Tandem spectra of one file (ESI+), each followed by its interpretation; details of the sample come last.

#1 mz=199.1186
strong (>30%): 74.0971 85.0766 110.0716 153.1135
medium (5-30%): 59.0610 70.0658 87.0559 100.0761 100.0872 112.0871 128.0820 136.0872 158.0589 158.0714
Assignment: Precursor loses CH2O2 to 153.1135. Main product ions: 153.1135 C7H13N4+, 110.0716 C5H8N3+, 100.0761 C5H10NO+, 85.0766 C4H9N2+, 74.0971 C4H12N+, 70.0658 C4H8N+. Likely formula C8H14N4O2 ([M+H]+, ion C8H15N4O2+). (p = 0.74). Observed at 1144 s.

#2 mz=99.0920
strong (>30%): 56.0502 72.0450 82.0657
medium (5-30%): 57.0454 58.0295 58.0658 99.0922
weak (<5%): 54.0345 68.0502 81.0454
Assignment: Precursor loses NH3 to 82.0657, C3H6 to 57.0454. Fragment formulas: 82.0657 C5H8N+, 58.0658 C3H8N+, 57.0454 C2H5N2+, 56.0502 C3H6N+. Composition C5H11N2+; not identified further. (p = 0.99). Observed at 1357 s.

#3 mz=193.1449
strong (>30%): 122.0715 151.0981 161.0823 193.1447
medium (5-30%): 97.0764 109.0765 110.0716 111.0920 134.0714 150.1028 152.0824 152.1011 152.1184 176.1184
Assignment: Precursor loses NH3 to 176.1184, C3H6 to 151.0981, C3H9N to 134.0714. Tentative composition C10H17N4+. The call may need more than this one scan. (p = 0.84). Observed at 1320 s.

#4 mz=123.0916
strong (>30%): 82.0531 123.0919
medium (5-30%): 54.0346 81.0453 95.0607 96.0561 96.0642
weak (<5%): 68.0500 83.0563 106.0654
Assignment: Precursor loses C3H6 to 81.0453. Fragment formulas: 95.0607 C5H7N2+, 81.0453 C4H5N2+, 68.0500 C4H6N+, 54.0346 C3H4N+. Likely formula C7H10N2 ([M+H]+, ion C7H11N2+). (p = 0.81). Observed at 1399 s.
Candidates for C7H10N2 [M+H]+, with the chance of each: N-prop-2-enyl-1H-pyrrol-2-amine, C=CCNc1ccc[nH]1: 26%; N-prop-2-enyl-1H-pyrrol-3-amine, C=CCNc1cc[nH]c1: 11%; N-prop-2-enylpyrrol-1-amine, C=CCNn1cccc1: 4%; other: 59%

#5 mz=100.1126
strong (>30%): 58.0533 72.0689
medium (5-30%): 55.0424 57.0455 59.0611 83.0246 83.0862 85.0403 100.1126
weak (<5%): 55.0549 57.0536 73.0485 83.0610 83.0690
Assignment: Small ions: 83.0862 C6H11+. Formula: undetermined. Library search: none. Observed at 1156 s.

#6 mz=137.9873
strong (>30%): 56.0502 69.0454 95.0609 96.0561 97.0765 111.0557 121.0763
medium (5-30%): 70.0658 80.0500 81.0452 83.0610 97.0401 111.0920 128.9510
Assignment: Formula: undetermined. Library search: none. Observed at 1265 s.

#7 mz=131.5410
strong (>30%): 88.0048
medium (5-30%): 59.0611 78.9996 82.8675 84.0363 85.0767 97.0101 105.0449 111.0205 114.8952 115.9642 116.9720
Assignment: Formula: undetermined. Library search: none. Observed at 1228 s.

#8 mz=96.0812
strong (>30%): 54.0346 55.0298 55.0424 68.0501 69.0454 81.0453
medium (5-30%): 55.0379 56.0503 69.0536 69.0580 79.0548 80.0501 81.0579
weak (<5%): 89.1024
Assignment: Precursor loses C2H4 to 68.0501, C3H6 to 54.0346. Tentative composition C6H10N+. May be an in-source fragment. Observed at 1212 s.

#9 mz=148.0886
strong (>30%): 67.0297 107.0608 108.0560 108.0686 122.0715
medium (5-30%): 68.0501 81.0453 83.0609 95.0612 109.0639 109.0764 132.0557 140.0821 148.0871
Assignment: Assigned ions: 122.0715 C6H8N3+, 108.0560 C5H6N3+, 67.0297 C3H3N2+. Tentative composition C8H10N3+. (p = 0.90). Observed at 1320 s.

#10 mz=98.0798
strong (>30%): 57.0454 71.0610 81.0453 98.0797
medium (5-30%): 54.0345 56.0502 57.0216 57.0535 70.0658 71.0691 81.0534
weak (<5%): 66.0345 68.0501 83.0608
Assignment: Precursor loses NH3 to 81.0534, HCN to 71.0691. Tentative composition C5H9N2+. What was isolated is the M+1 isotope of that ion. (p = 0.59). Observed at 1292 s.

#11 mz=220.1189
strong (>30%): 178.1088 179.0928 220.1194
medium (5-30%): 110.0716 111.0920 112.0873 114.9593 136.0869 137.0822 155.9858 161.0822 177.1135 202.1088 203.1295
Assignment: Precursor loses C2H2O to 178.1088, HNCO to 177.1135. Main product ions: 179.0928 C8H11N4O+, 178.1088 C8H12N5+. Tentative composition C10H14N5O+. (p = 0.69). Observed at 1234 s.

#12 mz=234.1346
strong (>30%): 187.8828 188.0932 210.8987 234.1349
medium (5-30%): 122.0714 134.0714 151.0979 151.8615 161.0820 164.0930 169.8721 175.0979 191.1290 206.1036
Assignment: Precursor loses HNCO to 191.1290, C2H6O to 188.0932. Tentative composition C11H16N5O+. This ion alone may not settle the call. Observed at 1143 s.

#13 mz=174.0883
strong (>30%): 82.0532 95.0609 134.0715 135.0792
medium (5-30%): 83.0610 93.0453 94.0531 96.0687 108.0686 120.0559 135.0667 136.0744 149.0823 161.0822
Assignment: Precursor loses 3 H2O to 120.0559. Small ions: 135.0667 C6H7N4+, 134.0715 C7H8N3+, 120.0559 C6H6N3+, 95.0609 C5H7N2+, 83.0610 C4H7N2+. Formula: undetermined. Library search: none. Observed at 1380 s.

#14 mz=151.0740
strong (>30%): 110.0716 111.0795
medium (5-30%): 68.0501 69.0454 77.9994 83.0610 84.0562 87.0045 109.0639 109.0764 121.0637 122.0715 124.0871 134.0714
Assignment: Small ions: 134.0714 C7H8N3+, 122.0715 C6H8N3+, 110.0716 C5H8N3+, 109.0764 C6H9N2+, 84.0562 C3H6N3+, 83.0610 C4H7N2+. Commonly read as 110.0716 (histidine immonium), though other structures fit. Formula: undetermined. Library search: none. Observed at 1223 s.

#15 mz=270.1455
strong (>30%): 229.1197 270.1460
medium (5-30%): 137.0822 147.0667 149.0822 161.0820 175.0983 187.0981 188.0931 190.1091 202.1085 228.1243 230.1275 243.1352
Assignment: Precursor loses HCN to 243.1352. Tentative composition C13H16N7+. (p = 0.57). Observed at 1382 s.

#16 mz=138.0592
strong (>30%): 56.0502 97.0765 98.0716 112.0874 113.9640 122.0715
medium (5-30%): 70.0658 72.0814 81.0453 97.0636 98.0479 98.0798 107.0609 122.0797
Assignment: Small ions: 72.0814 C4H10N+. Formula: undetermined. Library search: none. Observed at 1279 s.

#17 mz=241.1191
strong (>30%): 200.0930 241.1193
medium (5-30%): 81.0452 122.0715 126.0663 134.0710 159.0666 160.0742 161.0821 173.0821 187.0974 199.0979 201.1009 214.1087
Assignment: Precursor loses HCN to 214.1087. Tentative composition C12H13N6+. This ion alone may not settle the call. (p = 0.86). Observed at 1253 s.

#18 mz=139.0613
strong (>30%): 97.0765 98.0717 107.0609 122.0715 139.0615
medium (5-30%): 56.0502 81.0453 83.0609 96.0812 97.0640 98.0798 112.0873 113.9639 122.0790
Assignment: Small ions: 83.0609 C4H7N2+, 81.0453 C4H5N2+, 56.0502 C3H6N+. Formula: undetermined. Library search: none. Observed at 1357 s.

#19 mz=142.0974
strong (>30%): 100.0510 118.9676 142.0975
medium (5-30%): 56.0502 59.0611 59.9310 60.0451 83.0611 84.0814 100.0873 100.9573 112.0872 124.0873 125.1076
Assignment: Precursor loses CH2O to 112.0872, C2H2O to 100.0873, C3H6 to 100.0510. Fragments: 112.0872 C5H10N3+, 100.0873 C4H10N3+, 100.0510 C3H6N3O+, 59.0611 C2H7N2+. Composition C6H12N3O+; not identified further. (p = 0.93). Observed at 1400 s.

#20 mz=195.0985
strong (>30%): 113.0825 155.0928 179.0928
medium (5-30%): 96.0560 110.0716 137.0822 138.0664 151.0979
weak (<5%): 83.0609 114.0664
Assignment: Small ions: 138.0664 C6H8N3O+, 113.0825 C4H9N4+, 110.0716 C5H8N3+, 96.0560 C4H6N3+. Formula: undetermined. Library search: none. Observed at 1273 s.

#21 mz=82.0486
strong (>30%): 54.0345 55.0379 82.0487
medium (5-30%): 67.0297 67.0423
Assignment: Precursor loses HCN to 55.0379. Formula: undetermined. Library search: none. Observed at 1338 s.

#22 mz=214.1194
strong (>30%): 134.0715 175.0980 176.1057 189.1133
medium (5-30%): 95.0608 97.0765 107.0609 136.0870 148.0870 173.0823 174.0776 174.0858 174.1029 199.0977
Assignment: Small ions: 148.0870 C8H10N3+, 136.0870 C7H10N3+, 107.0609 C6H7N2+, 97.0765 C5H9N2+, 95.0608 C5H7N2+. Formula: undetermined. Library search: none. Observed at 1238 s.

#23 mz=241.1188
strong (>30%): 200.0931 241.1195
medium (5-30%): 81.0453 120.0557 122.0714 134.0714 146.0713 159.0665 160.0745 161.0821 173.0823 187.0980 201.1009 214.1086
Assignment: Precursor loses HCN to 214.1086. Tentative composition C12H13N6+. This ion alone may not settle the call. (p = 0.70). Observed at 1344 s.

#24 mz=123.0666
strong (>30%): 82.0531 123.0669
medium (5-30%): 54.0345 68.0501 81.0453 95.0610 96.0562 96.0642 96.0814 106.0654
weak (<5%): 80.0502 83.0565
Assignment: Precursor loses HCN to 96.0562. Formula candidates: C5H7N4+ (64% of fragment height). If right, neutral C5H6N4, [M+H]+. Assuming C5H7N4+: fragment formulas: 96.0562 C4H6N3+, 81.0453 C4H5N2+. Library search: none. Observed at 1389 s.

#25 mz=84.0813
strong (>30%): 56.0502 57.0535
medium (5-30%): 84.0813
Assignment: Precursor loses C2H4 to 56.0502. Likely formula C5H9N ([M+H]+, ion C5H10N+). Observed at 1338 s.

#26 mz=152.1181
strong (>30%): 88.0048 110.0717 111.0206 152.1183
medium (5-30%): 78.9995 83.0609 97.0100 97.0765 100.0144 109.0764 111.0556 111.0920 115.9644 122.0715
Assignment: Precursor loses C3H6 to 110.0717. Assigned ions: 110.0717 C5H8N3+, 83.0609 C4H7N2+. Tentative composition C8H14N3+. Observed at 1265 s.

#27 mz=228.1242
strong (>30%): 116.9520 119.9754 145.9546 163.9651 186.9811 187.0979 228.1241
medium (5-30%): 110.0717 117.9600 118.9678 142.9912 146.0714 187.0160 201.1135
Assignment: Precursor loses HCN to 201.1135. Tentative composition C12H14N5+. This ion alone may not settle the call. Much of the strong signal is not assigned to this ion. Observed at 1383 s.

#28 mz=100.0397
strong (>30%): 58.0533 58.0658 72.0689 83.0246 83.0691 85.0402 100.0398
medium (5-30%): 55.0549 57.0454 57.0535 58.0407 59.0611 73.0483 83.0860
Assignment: Formula: undetermined. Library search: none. Observed at 1370 s.

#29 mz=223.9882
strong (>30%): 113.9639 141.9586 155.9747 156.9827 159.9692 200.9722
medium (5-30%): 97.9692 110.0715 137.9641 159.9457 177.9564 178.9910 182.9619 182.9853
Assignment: Reads as inorganic or metal-containing ion. (p = 0.80). Observed at 1129 s.

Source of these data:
Organism or sample type: Gossypium
Instrument: Q Exactive
Preparation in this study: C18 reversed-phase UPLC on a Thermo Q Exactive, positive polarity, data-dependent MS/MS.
Material: cotton leaves
Method: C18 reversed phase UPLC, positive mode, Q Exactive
Project: Massive Cotton pos gutcontent faeces
MassIVE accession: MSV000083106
